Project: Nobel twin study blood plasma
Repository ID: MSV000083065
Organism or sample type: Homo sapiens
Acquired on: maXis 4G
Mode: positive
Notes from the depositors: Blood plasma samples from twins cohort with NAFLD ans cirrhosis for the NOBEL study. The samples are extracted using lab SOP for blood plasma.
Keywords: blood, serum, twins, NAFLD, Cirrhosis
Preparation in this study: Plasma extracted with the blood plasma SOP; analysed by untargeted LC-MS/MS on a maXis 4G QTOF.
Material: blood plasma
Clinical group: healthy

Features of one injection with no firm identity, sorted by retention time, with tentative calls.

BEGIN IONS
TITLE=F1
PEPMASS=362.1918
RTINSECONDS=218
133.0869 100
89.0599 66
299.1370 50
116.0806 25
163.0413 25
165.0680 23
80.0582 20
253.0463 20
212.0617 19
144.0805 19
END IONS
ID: Small ions: 144.0805 C10H10N+, 89.0599 C4H9O2+. Possible markers: 89.0599 (polyethylene glycol unit). No formula scored well. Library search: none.

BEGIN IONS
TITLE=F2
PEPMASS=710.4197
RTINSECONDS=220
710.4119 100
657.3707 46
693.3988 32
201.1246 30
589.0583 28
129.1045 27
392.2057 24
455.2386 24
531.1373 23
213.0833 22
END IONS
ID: No formula scored well. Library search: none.

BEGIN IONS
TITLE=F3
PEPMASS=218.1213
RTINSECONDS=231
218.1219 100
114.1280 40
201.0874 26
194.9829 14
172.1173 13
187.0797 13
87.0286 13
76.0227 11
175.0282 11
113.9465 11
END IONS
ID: Ion formula probably C10H20NO2S+.
